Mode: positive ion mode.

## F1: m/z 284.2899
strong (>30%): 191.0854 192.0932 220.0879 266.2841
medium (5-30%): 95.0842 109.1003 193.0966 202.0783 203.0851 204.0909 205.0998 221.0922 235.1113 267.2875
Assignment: Ion formula probably C18H38NO+. This scan alone may not settle the call. Some main peaks are unassigned, so the spectrum may be mixed. Elutes at 9.6 min.

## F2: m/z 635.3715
strong (>30%): 102.0664 124.0800 133.0853 [C6H13O3+] 146.0931 177.1120 [C8H17O4+]
medium (5-30%): 99.0790 [C6H11O+] 117.0901 [C6H13O2+] 144.0764 155.0984 157.1223 [C9H17O2+] 166.0905 168.1066 199.1255 221.1381 [C10H21O5+]
Assignment: Likely HO-PEG14-OH, OCCOCCOCCOCCOCCOCCOCCOCCOCCOCCOCCOCCOCCOCCO or a close isomer (C28H58O15, [M+H]+). Confidence 0.88. Elutes at 9.7 min.
Chance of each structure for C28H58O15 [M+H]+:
HO-PEG14-OH, OCCOCCOCCOCCOCCOCCOCCOCCOCCOCCOCCOCCOCCOCCO (0.27)
not listed (0.73)

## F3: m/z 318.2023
strong (>30%): 103.0533 [C8H7+] 105.0677 [C8H9+] 130.0857 [C6H12NO2+] 133.0643 [C9H9O+] 143.0854 [C11H11+] 166.1233 [C10H16NO+] 181.1470 188.1443 [C13H18N+] 198.1486 [C11H20NO2+] 272.2000 [C18H26NO+ (loss of CH2O2)] 318.2053 [precursor]
medium (5-30%): 131.0846 [C10H11+] 132.0802 [C9H10N+] 159.1023 [C8H15O3+]
Assignment: Ion formula probably C19H28NO3+. Confidence 0.83. Elutes at 9.8 min.

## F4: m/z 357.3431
strong (>30%): 226.2529 [C15H32N+] 244.2626 [C15H34NO+]
medium (5-30%): 97.0999 [C7H13+] 150.0575 227.2558 245.2679
weak (<5%): 95.0842 104.0528 109.1000 129.1028 133.0322 220.0886 254.2493 357.3473 [precursor]
Assignment: Ion formula probably C21H45N2O2+. Confidence 0.50. Elutes at 9.8 min.

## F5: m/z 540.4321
strong (>30%): 100.1115 [C6H14N+] 102.0663 [C3H8N3O+] 124.0799 133.0848 144.0764 [C5H10N3O2+] 146.0940 [C10H12N+]
medium (5-30%): 99.0793 [C6H11O+] 117.0905 [C6H13O2+] 129.1016 [C6H13N2O+] 147.1111 [C6H15N2O2+] 156.1015 [C8H14NO2+] 157.1228 [C9H17O2+] 177.1131 540.4372 [precursor]
Assignment: Ion formula probably C30H58N3O5+. This scan alone may not settle the call. Confidence 0.72. Elutes at 10.0 min.

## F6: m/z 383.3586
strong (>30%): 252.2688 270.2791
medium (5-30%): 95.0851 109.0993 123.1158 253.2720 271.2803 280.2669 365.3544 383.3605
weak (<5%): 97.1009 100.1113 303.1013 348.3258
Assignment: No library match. Tentative formulas, best first: C23H47N2O2+ 0.35. Elutes at 10.0 min.

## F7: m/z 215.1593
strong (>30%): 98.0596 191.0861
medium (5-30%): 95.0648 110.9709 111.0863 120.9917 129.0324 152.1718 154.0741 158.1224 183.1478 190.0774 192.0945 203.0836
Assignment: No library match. Formula: undetermined. Elutes at 10.0 min.

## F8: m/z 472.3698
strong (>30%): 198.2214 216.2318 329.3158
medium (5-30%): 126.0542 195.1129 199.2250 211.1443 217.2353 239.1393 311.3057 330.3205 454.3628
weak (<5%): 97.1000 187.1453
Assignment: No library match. Tentative formulas, best first: C25H50N3O5+ 0.51. If right, neutral C25H49N3O5, [M+H]+. Under C25H50N3O5+: fragment formulas: 454.3628 C25H48N3O4+, 311.3057 C19H39N2O+, 216.2318 C13H30NO+, 211.1443 C11H19N2O2+, 198.2214 C13H28N+, 195.1129 C10H15N2O2+, 187.1453 C14H19+, 126.0542 C6H8NO2+, 97.1000 C7H13+. Elutes at 10.1 min.

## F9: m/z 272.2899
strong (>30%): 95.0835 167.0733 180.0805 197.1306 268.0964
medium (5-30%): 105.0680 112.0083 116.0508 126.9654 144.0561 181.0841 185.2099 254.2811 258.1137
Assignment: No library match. Formula: undetermined. Precursor loses H2O to 254.2811. Elutes at 10.1 min.

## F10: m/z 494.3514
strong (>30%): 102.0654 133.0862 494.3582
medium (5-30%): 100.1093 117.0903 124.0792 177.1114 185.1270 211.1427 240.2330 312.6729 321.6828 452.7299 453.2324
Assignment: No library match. Formula: undetermined. Elutes at 10.2 min.

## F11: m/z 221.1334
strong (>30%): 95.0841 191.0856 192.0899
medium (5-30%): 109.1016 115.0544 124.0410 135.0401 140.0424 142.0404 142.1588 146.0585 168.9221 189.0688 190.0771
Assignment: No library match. Formula: undetermined. Small ions: 142.1588 C9H20N+. Elutes at 10.3 min.

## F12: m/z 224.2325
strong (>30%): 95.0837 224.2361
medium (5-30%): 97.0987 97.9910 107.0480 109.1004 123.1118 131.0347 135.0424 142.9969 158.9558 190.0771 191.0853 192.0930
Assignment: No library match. Formula: undetermined. Small ions: 97.0987 C7H13+. Elutes at 10.3 min.

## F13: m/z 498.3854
strong (>30%): 224.2368 [C15H30N+] 242.2477 [C15H32NO+] 355.3317
medium (5-30%): 95.0844 [C7H11+] 102.0657 [C3H8N3O+] 109.1004 [C8H13+] 126.0545 [C6H8NO2+] 195.1127 [C10H15N2O2+] 211.1440 [C11H19N2O2+] 225.2407 239.1390 243.2510 356.3363 480.3803 [C27H50N3O4+ (loss of H2O)]
Assignment: Ion formula probably C27H52N3O5+. Confidence 0.60. Elutes at 10.5 min.

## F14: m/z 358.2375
strong (>30%): 95.0845 [C7H11+] 109.1003 [C8H13+] 123.1158 [C9H15+] 132.1023 [C6H14NO2+] 224.2374 [C15H30N+]
medium (5-30%): 97.1008 [C7H13+] 100.1099 [C6H14N+] 107.0852 [C8H11+] 129.1027 137.1288 220.0882 242.2472 [C15H32NO+] 266.2470 [C17H32NO+ (loss of C2H4O2S)] 284.2567 [C17H34NO2+ (loss of C2H2OS)]
Assignment: Ion formula probably C19H36NO3S+. Another ion of the same compound would help confirm this. Confidence 0.79. Elutes at 10.5 min.

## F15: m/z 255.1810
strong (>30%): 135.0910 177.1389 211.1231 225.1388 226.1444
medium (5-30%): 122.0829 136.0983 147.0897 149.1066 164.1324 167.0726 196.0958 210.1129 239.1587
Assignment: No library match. Tentative formulas, best first: C17H23N2+ 0.22. Elutes at 10.7 min.

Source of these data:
Species: Photorhabdus or Xenorhabdus
Acquired on: impact
Preparation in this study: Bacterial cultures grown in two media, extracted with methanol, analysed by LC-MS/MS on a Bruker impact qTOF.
Method: Bruker impact qTOF LC-MS/MS
Material: bacterial culture extract
Extract: methanol
Study: PhotoXeno Thai screen
